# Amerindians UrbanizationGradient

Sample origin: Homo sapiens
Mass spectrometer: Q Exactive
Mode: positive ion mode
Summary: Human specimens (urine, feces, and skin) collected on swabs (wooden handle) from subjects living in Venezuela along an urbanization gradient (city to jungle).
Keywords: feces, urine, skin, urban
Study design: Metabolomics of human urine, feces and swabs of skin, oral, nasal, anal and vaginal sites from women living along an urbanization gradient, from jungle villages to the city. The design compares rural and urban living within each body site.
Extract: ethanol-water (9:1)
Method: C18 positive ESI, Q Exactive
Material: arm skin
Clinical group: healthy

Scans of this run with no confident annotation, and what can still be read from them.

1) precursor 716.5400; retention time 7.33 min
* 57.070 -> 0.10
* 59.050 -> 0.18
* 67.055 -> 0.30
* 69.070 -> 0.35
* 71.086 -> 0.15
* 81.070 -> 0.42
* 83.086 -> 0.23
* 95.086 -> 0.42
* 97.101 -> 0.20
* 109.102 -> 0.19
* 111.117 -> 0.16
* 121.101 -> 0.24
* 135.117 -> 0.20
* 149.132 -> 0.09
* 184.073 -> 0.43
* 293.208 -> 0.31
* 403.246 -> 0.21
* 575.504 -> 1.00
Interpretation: By mass alone: 149.132 C11H17+, 135.117 C10H15+, 111.117 C8H15+, 109.102 C8H13+, 97.101 C7H13+, 95.086 C7H11+, 83.086 C6H11+, 81.070 C6H9+, 71.086 C5H11+, 69.070 C5H9+, 67.055 C5H7+, 59.050 C3H7O+, 57.070 C4H9+.

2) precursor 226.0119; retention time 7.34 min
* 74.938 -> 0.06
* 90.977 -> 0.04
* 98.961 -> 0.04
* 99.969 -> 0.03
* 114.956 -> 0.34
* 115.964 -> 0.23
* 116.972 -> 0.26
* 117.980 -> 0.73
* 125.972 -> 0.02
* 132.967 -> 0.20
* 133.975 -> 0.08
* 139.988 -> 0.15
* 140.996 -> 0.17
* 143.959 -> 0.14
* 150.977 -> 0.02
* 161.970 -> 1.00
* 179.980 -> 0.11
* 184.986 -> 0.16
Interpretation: Likely inorganic or metal-containing ion. Confidence 0.80.

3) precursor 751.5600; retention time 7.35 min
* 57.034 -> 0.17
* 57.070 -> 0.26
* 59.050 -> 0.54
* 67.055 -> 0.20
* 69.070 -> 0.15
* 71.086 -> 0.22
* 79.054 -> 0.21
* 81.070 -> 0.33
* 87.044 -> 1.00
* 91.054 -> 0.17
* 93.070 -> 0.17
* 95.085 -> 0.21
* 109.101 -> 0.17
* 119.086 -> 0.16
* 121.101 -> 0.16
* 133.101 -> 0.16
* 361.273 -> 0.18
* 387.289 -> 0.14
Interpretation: By mass alone: 119.086 C9H11+, 109.101 C8H13+, 95.085 C7H11+, 93.070 C7H9+, 91.054 C7H7+, 87.044 C4H7O2+, 81.070 C6H9+, 79.054 C6H7+, 71.086 C5H11+, 69.070 C5H9+, 67.055 C5H7+, 59.050 C3H7O+, 57.070 C4H9+, 57.034 C3H5O+. Formula candidates: C39H80N2O9P+ (100% of fragment height).

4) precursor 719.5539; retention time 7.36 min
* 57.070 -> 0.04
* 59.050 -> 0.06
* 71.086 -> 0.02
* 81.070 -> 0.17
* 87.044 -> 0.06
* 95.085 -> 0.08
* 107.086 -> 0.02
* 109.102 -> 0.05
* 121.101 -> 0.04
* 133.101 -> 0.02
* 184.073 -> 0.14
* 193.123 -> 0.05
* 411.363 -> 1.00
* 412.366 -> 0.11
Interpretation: By mass alone: 95.085 C7H11+, 87.044 C4H7O2+, 81.070 C6H9+, 59.050 C3H7O+.

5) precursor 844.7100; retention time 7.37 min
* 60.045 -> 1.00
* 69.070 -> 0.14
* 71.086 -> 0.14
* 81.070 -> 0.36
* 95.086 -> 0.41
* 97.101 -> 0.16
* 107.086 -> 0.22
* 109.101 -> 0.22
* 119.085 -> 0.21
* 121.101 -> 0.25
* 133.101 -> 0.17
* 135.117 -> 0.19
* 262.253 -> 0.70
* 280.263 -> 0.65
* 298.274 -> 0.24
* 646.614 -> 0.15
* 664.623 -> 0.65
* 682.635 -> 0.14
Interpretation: By mass alone: 135.117 C10H15+, 119.085 C9H11+, 109.101 C8H13+, 107.086 C8H11+, 97.101 C7H13+, 95.086 C7H11+, 81.070 C6H9+, 71.086 C5H11+, 69.070 C5H9+, 60.045 C2H6NO+.

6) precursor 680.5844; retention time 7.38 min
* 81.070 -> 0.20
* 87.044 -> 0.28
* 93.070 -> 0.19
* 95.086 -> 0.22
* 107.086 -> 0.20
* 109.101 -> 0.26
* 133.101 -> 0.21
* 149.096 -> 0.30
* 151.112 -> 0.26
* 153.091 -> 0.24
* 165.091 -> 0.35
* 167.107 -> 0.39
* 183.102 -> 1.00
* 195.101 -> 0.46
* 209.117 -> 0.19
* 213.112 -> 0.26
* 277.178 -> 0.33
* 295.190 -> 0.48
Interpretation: Formula candidates: C41H78NO6+ (95% of fragment height). If right, neutral C41H74O6, [M+NH4]+. Under C41H78NO6+: fragment formulas: 295.190 C17H27O4+, 213.112 C11H17O4+, 209.117 C12H17O3+, 195.101 C11H15O3+, 183.102 C10H15O3+, 167.107 C10H15O2+, 165.091 C10H13O2+, 153.091 C9H13O2+, 151.112 C10H15O+, 149.096 C10H13O+, 109.101 C8H13+, 107.086 C8H11+, 95.086 C7H11+, 93.070 C7H9+, 87.044 C4H7O2+, 81.070 C6H9+.

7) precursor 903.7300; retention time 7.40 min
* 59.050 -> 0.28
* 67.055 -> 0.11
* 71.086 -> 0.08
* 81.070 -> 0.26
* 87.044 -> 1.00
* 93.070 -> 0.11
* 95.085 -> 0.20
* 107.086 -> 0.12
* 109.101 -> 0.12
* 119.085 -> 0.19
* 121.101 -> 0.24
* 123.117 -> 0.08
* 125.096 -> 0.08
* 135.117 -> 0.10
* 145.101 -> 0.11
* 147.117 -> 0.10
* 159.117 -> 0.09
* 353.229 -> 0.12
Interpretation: Best ion formula, uncertain: C57H98NaO6+.

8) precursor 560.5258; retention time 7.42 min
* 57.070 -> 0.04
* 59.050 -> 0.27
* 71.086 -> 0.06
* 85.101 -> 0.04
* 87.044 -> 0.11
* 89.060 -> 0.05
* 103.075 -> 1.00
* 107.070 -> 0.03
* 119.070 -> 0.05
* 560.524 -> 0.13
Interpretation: Formula candidates: C33H70NO5+ (100% of fragment height). If right, neutral C33H66O5, [M+NH4]+. Under C33H70NO5+: fragment formulas: 119.070 C5H11O3+, 103.075 C5H11O2+, 87.044 C4H7O2+, 85.101 C6H13+, 71.086 C5H11+, 59.050 C3H7O+, 57.070 C4H9+.

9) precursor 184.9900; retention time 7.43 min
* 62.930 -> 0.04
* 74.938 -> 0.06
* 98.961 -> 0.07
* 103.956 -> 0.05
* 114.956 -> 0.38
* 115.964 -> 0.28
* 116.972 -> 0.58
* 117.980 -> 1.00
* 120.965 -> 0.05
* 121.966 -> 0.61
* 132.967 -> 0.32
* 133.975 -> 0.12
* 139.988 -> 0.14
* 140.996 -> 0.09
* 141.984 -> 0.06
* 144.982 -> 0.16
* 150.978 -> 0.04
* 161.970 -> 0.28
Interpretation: Likely inorganic or metal-containing ion. Confidence 0.80.

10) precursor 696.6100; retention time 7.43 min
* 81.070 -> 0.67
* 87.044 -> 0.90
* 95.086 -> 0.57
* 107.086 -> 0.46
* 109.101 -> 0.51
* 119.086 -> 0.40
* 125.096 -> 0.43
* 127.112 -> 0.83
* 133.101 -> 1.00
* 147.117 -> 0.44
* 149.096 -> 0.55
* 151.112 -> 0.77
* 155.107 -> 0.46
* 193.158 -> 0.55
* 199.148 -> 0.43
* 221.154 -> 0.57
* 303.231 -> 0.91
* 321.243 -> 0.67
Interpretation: Best ion formula, uncertain: C42H82NO6+. This scan alone may not settle the call. Confidence 0.61.
Fragment ions: 321.243 C20H33O3+; 303.231 C20H31O2+; 221.154 C14H21O2+; 199.148 C15H19+; 193.158 C13H21O+; 155.107 C9H15O2+; 151.112 C10H15O+; 149.096 C10H13O+; 147.117 C11H15+; 127.112 C8H15O+; 119.086 C9H11+; 109.101 C8H13+; 107.086 C8H11+; 95.086 C7H11+; 87.044 C4H7O2+; 81.070 C6H9+

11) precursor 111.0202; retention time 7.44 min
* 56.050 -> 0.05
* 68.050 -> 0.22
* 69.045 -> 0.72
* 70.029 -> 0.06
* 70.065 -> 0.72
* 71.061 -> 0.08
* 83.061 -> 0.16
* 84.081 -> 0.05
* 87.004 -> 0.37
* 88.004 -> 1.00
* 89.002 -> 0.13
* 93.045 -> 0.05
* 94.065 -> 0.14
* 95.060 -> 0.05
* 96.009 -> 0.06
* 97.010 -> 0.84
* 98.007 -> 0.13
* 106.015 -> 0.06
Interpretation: Unknown.

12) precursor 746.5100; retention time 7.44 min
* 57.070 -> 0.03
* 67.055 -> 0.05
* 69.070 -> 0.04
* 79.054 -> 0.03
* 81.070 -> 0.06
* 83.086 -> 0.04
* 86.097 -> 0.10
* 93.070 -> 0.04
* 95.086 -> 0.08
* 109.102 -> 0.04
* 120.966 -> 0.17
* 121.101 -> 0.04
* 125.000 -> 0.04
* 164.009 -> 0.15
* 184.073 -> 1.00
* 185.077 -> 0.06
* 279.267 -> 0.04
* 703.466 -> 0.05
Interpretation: Best ion formula, uncertain: C41H74NNaO7P+. Confidence 0.72.
Fragment ions: 703.466 C39H69NaO7P+ (C2H5N lost); 164.009 C2H8NNaO4P+; 95.086 C7H11+; 86.097 C5H12N+; 81.070 C6H9+; 69.070 C5H9+; 67.055 C5H7+

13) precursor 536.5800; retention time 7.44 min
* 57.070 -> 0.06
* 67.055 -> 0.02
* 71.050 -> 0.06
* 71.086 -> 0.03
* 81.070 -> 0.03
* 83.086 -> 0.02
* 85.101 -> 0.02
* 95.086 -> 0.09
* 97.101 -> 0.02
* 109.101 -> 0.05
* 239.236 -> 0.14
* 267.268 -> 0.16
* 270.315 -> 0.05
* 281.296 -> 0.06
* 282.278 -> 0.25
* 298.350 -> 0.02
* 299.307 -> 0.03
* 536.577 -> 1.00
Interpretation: By mass alone: 109.101 C8H13+, 97.101 C7H13+, 95.086 C7H11+, 85.101 C6H13+, 83.086 C6H11+, 81.070 C6H9+, 71.086 C5H11+, 71.050 C4H7O+, 67.055 C5H7+, 57.070 C4H9+.

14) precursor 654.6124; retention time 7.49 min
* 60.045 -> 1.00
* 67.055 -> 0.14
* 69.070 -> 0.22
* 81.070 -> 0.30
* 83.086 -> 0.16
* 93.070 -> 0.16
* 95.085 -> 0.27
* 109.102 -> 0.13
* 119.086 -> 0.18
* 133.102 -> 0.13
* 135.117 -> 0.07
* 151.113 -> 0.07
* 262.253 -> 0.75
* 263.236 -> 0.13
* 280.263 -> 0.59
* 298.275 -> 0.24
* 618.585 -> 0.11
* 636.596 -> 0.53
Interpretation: By mass alone: 151.113 C10H15O+, 135.117 C10H15+, 119.086 C9H11+, 109.102 C8H13+, 95.085 C7H11+, 93.070 C7H9+, 83.086 C6H11+, 81.070 C6H9+, 69.070 C5H9+, 67.055 C5H7+, 60.045 C2H6NO+.

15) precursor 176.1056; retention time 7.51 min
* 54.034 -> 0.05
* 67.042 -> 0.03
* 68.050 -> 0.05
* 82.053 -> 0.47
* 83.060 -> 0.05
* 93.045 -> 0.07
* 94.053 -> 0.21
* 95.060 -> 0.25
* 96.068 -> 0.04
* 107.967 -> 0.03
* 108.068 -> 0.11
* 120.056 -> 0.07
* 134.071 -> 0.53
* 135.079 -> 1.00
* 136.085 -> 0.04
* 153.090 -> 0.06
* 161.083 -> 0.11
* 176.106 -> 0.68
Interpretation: By mass alone: 134.071 C7H8N3+, 120.056 C6H6N3+, 68.050 C4H6N+.

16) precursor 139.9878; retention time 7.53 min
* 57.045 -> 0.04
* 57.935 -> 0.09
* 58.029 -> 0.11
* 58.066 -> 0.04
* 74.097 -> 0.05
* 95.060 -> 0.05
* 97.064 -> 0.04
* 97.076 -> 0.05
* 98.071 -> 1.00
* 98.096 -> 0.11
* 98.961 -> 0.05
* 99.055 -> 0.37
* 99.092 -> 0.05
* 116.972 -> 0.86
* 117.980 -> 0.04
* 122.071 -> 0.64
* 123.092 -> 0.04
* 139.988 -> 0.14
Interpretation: Likely inorganic or metal-containing ion. This scan alone may not settle the call. Confidence 0.78.

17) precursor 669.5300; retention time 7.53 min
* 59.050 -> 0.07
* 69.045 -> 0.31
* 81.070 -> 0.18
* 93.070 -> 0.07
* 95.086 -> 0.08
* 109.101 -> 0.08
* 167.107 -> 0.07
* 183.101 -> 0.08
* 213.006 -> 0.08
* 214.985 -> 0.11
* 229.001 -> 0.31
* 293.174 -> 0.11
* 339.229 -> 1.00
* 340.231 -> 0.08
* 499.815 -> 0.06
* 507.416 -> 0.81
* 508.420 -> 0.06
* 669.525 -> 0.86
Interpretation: By mass alone: 109.101 C8H13+, 95.086 C7H11+, 93.070 C7H9+, 81.070 C6H9+, 69.045 C3H5N2+, 59.050 C3H7O+.

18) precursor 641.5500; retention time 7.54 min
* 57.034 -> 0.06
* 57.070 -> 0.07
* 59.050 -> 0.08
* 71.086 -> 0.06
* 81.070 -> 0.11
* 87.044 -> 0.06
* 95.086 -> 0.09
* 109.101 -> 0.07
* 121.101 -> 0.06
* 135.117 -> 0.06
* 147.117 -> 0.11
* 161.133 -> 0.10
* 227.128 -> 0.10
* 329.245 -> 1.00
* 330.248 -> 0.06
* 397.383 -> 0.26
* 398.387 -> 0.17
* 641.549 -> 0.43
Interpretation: Best ion formula, uncertain: C42H73O4+. Another ion of the same compound would help confirm this.

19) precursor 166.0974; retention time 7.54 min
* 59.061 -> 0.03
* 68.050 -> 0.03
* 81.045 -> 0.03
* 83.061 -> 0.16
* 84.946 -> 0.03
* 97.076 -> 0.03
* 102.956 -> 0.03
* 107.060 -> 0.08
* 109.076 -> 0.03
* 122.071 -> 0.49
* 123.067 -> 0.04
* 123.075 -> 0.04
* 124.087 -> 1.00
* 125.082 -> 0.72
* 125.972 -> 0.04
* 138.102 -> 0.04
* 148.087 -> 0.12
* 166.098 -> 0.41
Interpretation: C8H12N3O+; most likely C8H11N3O as [M+H]+. No structure assigned. Confidence 0.88.
Possible structures for C8H11N3O [M+H]+ (probability): N-[(2-methylpyrimidin-4-yl)methyl]acetamide, CC(=O)NCc1ccnc(C)n1 (0.05); CC(=O)Cc1cnc(C)nc1N (in silico) (0.05); Cc1ncc(CCC=O)c(N)n1 (in silico) (0.03); other (0.87)
Fragment ions: 166.098 C8H12N3O+ precursor; 148.087 C8H10N3+ (H2O lost); 138.102 C7H12N3+ (CO lost); 124.087 C6H10N3+ (C2H2O lost); 122.071 C6H8N3+ (C2H4O lost); 107.060 C6H7N2+ (C2H5NO lost); 83.061 C4H7N2+ (C4H5NO lost)

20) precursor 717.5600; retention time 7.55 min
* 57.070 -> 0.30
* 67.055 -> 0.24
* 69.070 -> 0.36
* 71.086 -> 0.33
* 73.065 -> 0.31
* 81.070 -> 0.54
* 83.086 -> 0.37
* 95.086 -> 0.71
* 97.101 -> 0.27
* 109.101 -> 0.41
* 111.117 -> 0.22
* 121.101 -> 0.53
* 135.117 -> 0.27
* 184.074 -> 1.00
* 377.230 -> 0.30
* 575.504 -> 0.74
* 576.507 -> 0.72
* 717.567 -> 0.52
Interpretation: By mass alone: 135.117 C10H15+, 111.117 C8H15+, 109.101 C8H13+, 97.101 C7H13+, 95.086 C7H11+, 83.086 C6H11+, 81.070 C6H9+, 73.065 C4H9O+, 71.086 C5H11+, 69.070 C5H9+, 67.055 C5H7+, 57.070 C4H9+.

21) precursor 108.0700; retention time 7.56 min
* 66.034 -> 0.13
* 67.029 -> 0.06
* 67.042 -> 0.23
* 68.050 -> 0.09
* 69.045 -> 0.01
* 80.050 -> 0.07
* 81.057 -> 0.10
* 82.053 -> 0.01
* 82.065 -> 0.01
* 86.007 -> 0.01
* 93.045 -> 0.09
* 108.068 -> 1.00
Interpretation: By mass alone: 93.045 C5H5N2+, 80.050 C5H6N+, 68.050 C4H6N+, 67.029 C3H3N2+, 66.034 C4H4N+.

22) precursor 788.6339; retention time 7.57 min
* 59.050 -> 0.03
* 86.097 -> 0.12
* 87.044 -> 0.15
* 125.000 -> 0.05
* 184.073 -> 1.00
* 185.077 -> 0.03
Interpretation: By mass alone: 87.044 C4H7O2+, 86.097 C5H12N+.

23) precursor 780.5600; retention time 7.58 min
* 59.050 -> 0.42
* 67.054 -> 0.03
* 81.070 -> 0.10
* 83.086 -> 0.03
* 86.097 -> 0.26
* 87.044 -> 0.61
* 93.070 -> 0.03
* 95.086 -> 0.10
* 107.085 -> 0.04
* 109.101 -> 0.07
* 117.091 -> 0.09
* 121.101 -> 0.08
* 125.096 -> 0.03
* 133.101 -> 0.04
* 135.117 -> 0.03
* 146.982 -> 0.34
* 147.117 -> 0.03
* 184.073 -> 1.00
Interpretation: By mass alone: 109.101 C8H13+, 95.086 C7H11+, 87.044 C4H7O2+, 86.097 C5H12N+, 81.070 C6H9+, 59.050 C3H7O+.

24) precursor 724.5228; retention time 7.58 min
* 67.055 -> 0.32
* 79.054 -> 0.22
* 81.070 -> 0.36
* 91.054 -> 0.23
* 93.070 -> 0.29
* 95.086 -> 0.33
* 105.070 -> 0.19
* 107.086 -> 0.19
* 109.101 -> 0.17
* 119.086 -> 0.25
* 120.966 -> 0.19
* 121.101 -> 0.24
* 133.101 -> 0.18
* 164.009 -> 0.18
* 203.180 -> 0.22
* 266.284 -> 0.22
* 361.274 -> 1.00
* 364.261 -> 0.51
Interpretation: A weak lead: PE O-34:2, C39H76NO7P, [M+Na]+. This scan alone may not settle the call. Confidence 0.61.
Fragment ions: 361.274 C23H37O3+; 266.284 C18H36N+; 203.180 C15H23+; 164.009 C2H8NNaO4P+; 119.086 C9H11+; 109.101 C8H13+; 107.086 C8H11+; 105.070 C8H9+; 95.086 C7H11+; 93.070 C7H9+; 91.054 C7H7+; 81.070 C6H9+; 79.054 C6H7+; 67.055 C5H7+

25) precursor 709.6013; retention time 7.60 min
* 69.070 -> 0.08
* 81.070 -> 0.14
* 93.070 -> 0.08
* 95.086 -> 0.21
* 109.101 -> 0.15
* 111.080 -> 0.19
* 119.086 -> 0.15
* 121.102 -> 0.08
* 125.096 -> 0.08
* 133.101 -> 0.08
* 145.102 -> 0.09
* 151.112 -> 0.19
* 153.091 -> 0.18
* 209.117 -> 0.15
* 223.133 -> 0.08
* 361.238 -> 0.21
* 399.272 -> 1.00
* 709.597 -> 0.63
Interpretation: By mass alone: 151.112 C10H15O+, 145.102 C11H13+, 119.086 C9H11+, 109.101 C8H13+, 95.086 C7H11+, 93.070 C7H9+, 81.070 C6H9+, 69.070 C5H9+.
